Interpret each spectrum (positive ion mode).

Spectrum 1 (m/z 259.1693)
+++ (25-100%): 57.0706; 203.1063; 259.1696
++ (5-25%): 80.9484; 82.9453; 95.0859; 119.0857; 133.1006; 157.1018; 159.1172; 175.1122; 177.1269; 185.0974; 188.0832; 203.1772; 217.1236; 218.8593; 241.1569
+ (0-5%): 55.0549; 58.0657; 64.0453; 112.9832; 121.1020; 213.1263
Ion formula C17H23O2+; adduct and structure open. Retention time: 582 s.

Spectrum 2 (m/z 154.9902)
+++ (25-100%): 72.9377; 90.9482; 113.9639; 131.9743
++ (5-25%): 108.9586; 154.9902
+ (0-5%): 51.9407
Likely inorganic or metal-containing ion. Retention time: 567 s.

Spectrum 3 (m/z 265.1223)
+++ (25-100%): 237.0911 [C16H13O2+ loss of C2H4]; 265.1223 [precursor]
++ (5-25%): 209.0596 [C14H9O2+ loss of C4H8]
+ (0-5%): 50.9877; 56.9877; 57.0706 [C4H9+]; 69.0703 [C5H9+ loss of C13H8O2]; 83.0859 [C6H11+ loss of C12H6O2]; 94.0992; 95.0863 [C7H11+ loss of C11H6O2]; 109.1011; 119.0857 [C9H11+ loss of C9H6O2]; 130.0951; 135.0810 [C9H11O+ loss of C9H6O]; 187.1483; 191.1061; 219.0804 [C16H11O+ loss of C2H6O]; 236.0836; 249.0914 [C17H13O2+ loss of CH4]; 261.0135
C18H17O2+; most likely C18H16O2 as [M+H]+. No structure assigned. Retention time: 573 s.
Chance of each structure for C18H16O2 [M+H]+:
- 1,2-diethylanthracene-9,10-dione, CCc1ccc2c(c1CC)C(=O)c1ccccc1C2=O (12%)
- 1,3-diethylanthracene-9,10-dione, CCc1cc(CC)c2c(c1)C(=O)c1ccccc1C2=O (4%)
- 2,3-diethylanthracene-9,10-dione, CCc1cc2c(cc1CC)C(=O)c1ccccc1C2=O (4%)
- something else (80%)

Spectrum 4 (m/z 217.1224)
+++ (25-100%): 133.1010 [C10H13+ loss of C4H4O2]; 147.0804 [C10H11O+ loss of C4H6O]; 171.1168 [C13H15+ loss of CH2O2]; 175.1119 [C12H15O+ loss of C2H2O]; 217.1239 [precursor]
++ (5-25%): 68.0977; 69.0340 [C4H5O+ loss of C10H12O]; 69.0703 [C5H9+ loss of C9H8O2]; 93.9242; 95.0857 [C7H11+ loss of C7H6O2]; 102.9875; 108.9388; 109.1012 [C8H13+ loss of C6H4O2]; 111.0446 [C6H7O2+ loss of C8H10]; 119.0854 [C9H11+ loss of C5H6O2]; 121.1005; 129.0697 [C10H9+ loss of C4H8O2]; 143.0859 [C11H11+ loss of C3H6O2]; 147.1160; 152.9396; 155.0704; 156.0928; 157.1008 [C12H13+ loss of C2H4O2]; 158.1084; 159.0798; 161.0958 [C11H13O+ loss of C3H4O]; 161.1317; 173.0810; 174.1039 [C12H14O+•]; 175.0741; 177.8365; 189.1292; 194.0437; 199.1116 [C14H15O+ loss of H2O]; 199.1478; 202.0976
Ion formula C14H17O2+; adduct and structure open. A better scan would help confirm this. Retention time: 579 s.

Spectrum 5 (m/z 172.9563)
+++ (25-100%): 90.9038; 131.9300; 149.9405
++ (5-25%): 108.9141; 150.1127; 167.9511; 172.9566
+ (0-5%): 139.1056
Likely inorganic or metal-containing ion. Retention time: 580 s.

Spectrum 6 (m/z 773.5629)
+++ (25-100%): 59.0499 [C3H7O+]
++ (5-25%): 57.0341 [C3H5O+]; 74.0970; 117.0906 [C6H13O2+]; 303.3300; 677.6157; 693.4711
+ (0-5%): 64.9333; 70.0167; 84.0353; 100.0117; 102.0858; 597.0021
Best ion formula, uncertain: C39H81O14+. Another ion of the same compound would help confirm this. Retention time: 579 s.

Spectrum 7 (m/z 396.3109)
+++ (25-100%): 74.0970 [C4H12N+]
++ (5-25%): 57.0704 [C4H9+]; 219.6341
+ (0-5%): 248.1917
Ion formula C23H42NO4+; adduct and structure open. Retention time: 565 s.

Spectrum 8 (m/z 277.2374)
+++ (25-100%): 57.0706 [C4H9+]; 71.0862 [C5H11+]; 85.1018 [C6H13+ loss of C9H20O4]; 89.0603
++ (5-25%): 69.0706 [C5H9+]; 95.0860 [C7H11+ loss of C8H22O4]; 121.1013 [C9H13+ loss of C6H20O4]; 128.0197; 133.0862; 135.1170 [C10H15+ loss of C5H18O4]; 151.0968 [C6H15O4+ loss of C9H18]
+ (0-5%): 81.0703 [C6H9+ loss of C9H24O4]; 82.8656; 83.0862; 93.0700 [C7H9+ loss of C8H24O4]; 101.9183; 107.0859; 109.1018 [C8H13+ loss of C7H20O4]; 119.0864; 149.1322; 159.1175; 259.1715
Tentatively 2-[2-(2-nonoxyethoxy)ethoxy]ethanol, CCCCCCCCCOCCOCCOCCO (C15H32O4, [M+H]+). Class: Organooxygen compounds. Retention time: 573 s.
Chance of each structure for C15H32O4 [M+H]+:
- 2-[2-(2-nonoxyethoxy)ethoxy]ethanol, CCCCCCCCCOCCOCCOCCO (61%)
- something else (39%)

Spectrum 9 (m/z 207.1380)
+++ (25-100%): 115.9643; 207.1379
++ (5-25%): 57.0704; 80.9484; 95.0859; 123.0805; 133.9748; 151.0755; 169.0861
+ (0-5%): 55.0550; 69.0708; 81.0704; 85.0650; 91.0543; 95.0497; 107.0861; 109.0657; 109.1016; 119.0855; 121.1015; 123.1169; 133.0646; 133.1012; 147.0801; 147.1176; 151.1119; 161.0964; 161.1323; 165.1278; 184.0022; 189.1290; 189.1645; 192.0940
Ion formula C13H19O2+; adduct and structure open. Retention time: 585 s.

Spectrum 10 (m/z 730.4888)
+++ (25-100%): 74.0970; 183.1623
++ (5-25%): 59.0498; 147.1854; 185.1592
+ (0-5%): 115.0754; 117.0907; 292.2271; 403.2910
Tentative formulas, best first: C42H68NO9+ (64% of fragment height). The first would be C42H67NO9 as [M+H]+. Assuming C42H68NO9+: main product ions: 74.0970 C4H12N+, 59.0498 C3H7O+. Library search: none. Retention time: 573 s.

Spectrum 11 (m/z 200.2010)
+++ (25-100%): 200.2006 [precursor]
++ (5-25%): 57.0706 [C4H9+ loss of C8H17NO]; 74.0606 [C3H8NO+ loss of C9H18]; 88.0762 [C4H10NO+ loss of C8H16]; 102.0917 [C5H12NO+ loss of C7H14]
+ (0-5%): 50.0489; 55.0549 [C4H7+ loss of C8H19NO]; 69.0705 [C5H9+ loss of C7H17NO]; 71.0498 [C4H7O+ loss of C8H19N]; 71.0862 [C5H11+ loss of C7H15NO]; 81.0705; 83.0861 [C6H11+ loss of C6H15NO]; 85.1017 [C6H13+ loss of C6H13NO]; 86.0606; 95.0860; 97.1016; 100.0761 [C5H10NO+ loss of C7H16]; 116.1072 [C6H14NO+ loss of C6H12]; 130.1227 [C7H16NO+ loss of C5H10]; 144.1384
Likely Dodecanamide, CCCCCCCCCCCC(N)=O or a close isomer (C12H25NO, [M+H]+). Class: Fatty Acyls. Retention time: 580 s.
Chance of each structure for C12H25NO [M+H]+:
- Dodecanamide, CCCCCCCCCCCC(N)=O (76%)
- something else (24%)

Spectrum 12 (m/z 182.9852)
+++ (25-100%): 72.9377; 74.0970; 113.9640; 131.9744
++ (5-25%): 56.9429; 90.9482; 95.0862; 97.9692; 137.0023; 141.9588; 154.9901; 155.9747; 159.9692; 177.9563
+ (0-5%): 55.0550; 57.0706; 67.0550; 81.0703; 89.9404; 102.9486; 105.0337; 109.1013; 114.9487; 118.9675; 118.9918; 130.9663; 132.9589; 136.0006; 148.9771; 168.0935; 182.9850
Likely inorganic or metal-containing ion. Retention time: 572 s.

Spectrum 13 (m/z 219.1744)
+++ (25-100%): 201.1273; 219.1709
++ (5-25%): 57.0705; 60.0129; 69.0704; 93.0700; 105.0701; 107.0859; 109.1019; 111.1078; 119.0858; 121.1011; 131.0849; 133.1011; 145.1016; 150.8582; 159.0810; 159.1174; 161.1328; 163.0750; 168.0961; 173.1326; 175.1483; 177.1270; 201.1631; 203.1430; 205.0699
Precursor loses C3H6 to 177.1270, C2H6O to 173.1326. Fragments with one fitting formula: 173.1326 C13H17+, 161.1328 C12H17+, 159.1174 C12H15+, 145.1016 C11H13+, 133.1011 C10H13+, 121.1011 C9H13+, 119.0858 C9H11+, 109.1019 C8H13+, 107.0859 C8H11+, 105.0701 C8H9+, 93.0700 C7H9+, 69.0704 C5H9+, 57.0705 C4H9+. Formula: undetermined. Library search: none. Retention time: 572 s.

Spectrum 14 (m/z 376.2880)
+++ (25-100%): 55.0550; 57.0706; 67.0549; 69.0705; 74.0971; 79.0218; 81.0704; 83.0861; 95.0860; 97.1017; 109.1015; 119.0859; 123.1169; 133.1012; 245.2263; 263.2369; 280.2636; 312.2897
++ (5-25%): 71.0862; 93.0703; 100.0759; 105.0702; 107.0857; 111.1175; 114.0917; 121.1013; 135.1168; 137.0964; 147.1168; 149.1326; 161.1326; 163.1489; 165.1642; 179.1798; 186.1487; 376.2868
Tentative formulas, best first: C20H42NO3S+ (91% of fragment height). The first would be C20H41NO3S as [M+H]+. Assuming C20H42NO3S+: fragment formulas: 312.2897 C19H38NO2+, 280.2636 C18H34NO+, 263.2369 C18H31O+, 245.2263 C18H29+, 186.1487 C10H20NO2+, 179.1798 C13H23+, 165.1642 C12H21+, 163.1489 C12H19+, 161.1326 C12H17+, 149.1326 C11H17+, 147.1168 C11H15+, 137.0964 C9H13O+, 135.1168 C10H15+, 133.1012 C10H13+, 123.1169 C9H15+, 121.1013 C9H13+, 119.0859 C9H11+, 114.0917 C6H12NO+, 111.1175 C8H15+, 109.1015 C8H13+, 107.0857 C8H11+, 105.0702 C8H9+, 100.0759 C5H10NO+, 97.1017 C7H13+, 95.0860 C7H11+, 93.0703 C7H9+, 83.0861 C6H11+, 81.0704 C6H9+, 79.0218 C2H7OS+, 74.0971 C4H12N+, 71.0862 C5H11+, 69.0705 C5H9+, 67.0549 C5H7+, 57.0706 C4H9+, 55.0550 C4H7+. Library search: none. Retention time: 564 s.

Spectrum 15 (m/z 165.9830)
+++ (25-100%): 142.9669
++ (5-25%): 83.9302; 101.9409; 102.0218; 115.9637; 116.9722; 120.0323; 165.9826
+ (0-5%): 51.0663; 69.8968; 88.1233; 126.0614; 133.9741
Likely inorganic or metal-containing ion. Retention time: 572 s.

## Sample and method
Source given for the study: environmental samples
Mass spectrometer: Q Exactive
Study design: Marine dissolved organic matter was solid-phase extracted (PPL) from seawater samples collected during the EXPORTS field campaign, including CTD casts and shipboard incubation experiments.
Run details: setting: shipboard incubation experiment; method: LC-MS/MS positive mode, Q Exactive; material: seawater dissolved organic matter (PPL extract); depth: 50m
Study: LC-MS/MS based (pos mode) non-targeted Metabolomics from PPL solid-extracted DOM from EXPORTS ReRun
